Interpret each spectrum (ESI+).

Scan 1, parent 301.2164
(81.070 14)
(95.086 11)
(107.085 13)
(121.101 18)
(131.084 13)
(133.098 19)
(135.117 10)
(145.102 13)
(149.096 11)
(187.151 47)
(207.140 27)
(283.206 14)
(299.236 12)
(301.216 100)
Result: The ion is C20H29O2+. It comes off at 276 s.

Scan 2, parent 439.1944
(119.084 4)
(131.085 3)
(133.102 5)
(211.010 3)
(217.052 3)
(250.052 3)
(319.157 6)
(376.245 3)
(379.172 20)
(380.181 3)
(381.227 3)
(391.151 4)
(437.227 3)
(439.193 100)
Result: Ion formula probably C20H32NaO9+. This scan alone may not settle the call. It comes off at 276 s.

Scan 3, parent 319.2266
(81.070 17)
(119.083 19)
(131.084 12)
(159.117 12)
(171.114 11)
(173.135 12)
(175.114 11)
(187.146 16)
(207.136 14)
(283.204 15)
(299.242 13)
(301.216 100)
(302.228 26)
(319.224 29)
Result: The ion is C20H31O3+. It comes off at 276 s.

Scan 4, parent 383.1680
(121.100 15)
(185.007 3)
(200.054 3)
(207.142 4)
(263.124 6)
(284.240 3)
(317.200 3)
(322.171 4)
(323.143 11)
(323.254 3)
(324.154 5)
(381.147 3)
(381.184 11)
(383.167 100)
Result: Ion formula probably C17H28NaO8+. This scan alone may not settle the call. It comes off at 277 s.

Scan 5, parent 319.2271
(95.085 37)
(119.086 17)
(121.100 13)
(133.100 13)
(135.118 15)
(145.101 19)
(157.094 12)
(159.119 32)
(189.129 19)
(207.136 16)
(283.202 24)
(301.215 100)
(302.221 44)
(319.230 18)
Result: The ion is C20H31O3+. It comes off at 277 s.

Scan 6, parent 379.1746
(79.054 14) = C6H7+
(121.100 75) = C9H13+
(122.103 20)
(177.127 42) = C12H17O+
(213.055 13)
(237.143 27)
(238.151 17)
(241.147 16)
(301.165 83) = C15H25O6+ (loss of C3H3NaO)
(302.165 12)
(303.170 11)
(319.152 64) = C18H23O5+ (loss of H5NaO2)
(320.155 19)
(379.172 100) = C18H28NaO7+ (precursor)
Result: Ion formula probably C18H28NaO7+. This scan alone may not settle the call. It comes off at 277 s.

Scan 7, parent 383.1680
(79.053 4)
(87.045 3)
(93.070 2) = C7H9+
(121.101 9) = C9H13+
(203.175 1)
(239.162 1) = C14H23O3+ (loss of C3H5NaO5)
(263.123 3)
(305.188 1)
(321.169 3)
(323.146 12) = C15H24NaO6+ (loss of C2H4O2)
(324.157 2)
(337.219 1)
(381.187 8)
(383.167 100) = C17H28NaO8+ (precursor)
Result: Ion formula probably C17H28NaO8+. This scan alone may not settle the call. It comes off at 277 s.

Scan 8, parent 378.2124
(93.070 14) = C7H9+
(118.074 7)
(121.101 100) = C9H13+
(122.104 13)
(161.133 11) = C12H17+
(171.011 6)
(177.124 7)
(237.149 18)
(241.142 22) = C13H21O4+ (loss of C4H11NO4)
(301.164 45) = C15H25O6+ (loss of C2H7NO2)
(302.167 8)
(319.148 19)
(320.149 10)
(361.179 9)
Result: The ion is C17H32NO8+. This scan alone may not settle the call. It comes off at 277 s.

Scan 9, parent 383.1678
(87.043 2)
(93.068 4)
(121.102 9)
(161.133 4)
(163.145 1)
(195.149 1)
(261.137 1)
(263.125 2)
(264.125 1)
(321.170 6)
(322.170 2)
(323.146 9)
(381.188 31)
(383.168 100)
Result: Ion formula probably C17H28NaO8+. This scan alone may not settle the call. It comes off at 278 s.

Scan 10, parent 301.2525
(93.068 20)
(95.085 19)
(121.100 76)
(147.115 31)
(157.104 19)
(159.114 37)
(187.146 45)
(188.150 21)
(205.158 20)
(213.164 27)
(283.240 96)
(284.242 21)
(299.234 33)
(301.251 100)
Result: The ion is C21H33O+. It comes off at 279 s.

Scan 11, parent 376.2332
(105.071 9)
(107.084 10)
(121.101 68) = C9H13+
(161.133 97) = C12H17+
(162.136 12)
(179.141 55)
(181.121 9) = C11H17O2+ (loss of C7H17NO5)
(183.103 13) = C13H13N+•
(239.163 50) = C14H23O3+ (loss of C4H11NO4)
(278.148 10)
(297.161 11)
(299.186 100)
(301.172 9)
(341.219 11) = C18H31NO5+•
Result: Ion C18H34NO7+, likely [M+NH4]+ of C18H30O7; structure open. This scan alone may not settle the call. It comes off at 279 s.

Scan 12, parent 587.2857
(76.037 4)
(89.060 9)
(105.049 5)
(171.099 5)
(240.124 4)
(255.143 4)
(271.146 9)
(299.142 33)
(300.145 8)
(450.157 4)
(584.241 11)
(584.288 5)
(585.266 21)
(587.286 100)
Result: Ion formula probably C33H39N4O6+. This scan alone may not settle the call. It comes off at 280 s.

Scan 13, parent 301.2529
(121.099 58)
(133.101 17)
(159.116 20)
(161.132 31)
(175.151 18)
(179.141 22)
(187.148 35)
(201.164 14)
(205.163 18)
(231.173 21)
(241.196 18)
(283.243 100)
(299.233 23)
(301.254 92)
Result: Small ions: 161.132 C12H17+, 159.116 C12H15+, 133.101 C10H13+. Formula: undetermined. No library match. It comes off at 280 s.

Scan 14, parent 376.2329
(93.071 10)
(105.070 20) = C8H9+
(119.090 8)
(121.100 50) = C9H13+
(125.097 8)
(135.118 11)
(161.132 86) = C12H17+
(177.129 8)
(179.143 43) = C12H19O+ (loss of C6H15NO6)
(239.163 50) = C14H23O3+ (loss of C4H11NO4)
(241.150 8)
(299.187 100)
(301.164 13) = C15H25O6+ (loss of C3H9NO)
(356.264 10)
Result: Ion C18H34NO7+, likely [M+NH4]+ of C18H30O7; structure open. This scan alone may not settle the call. It comes off at 280 s.

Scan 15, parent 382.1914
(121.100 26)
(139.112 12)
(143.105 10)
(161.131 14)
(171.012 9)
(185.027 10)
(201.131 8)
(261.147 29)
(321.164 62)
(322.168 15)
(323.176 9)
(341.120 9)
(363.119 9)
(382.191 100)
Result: Ion formula probably C18H30NaO7+. The selected precursor is its M+1 isotope peak. It comes off at 281 s.

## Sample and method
Organism or sample type: Homo sapiens
Instrument: maXis impact HD
Material: stool (fecal swab)
Method: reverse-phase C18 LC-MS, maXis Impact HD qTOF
Extract: 90% ethanol-water
Project: American Gut Phase 1 - Metabolomics
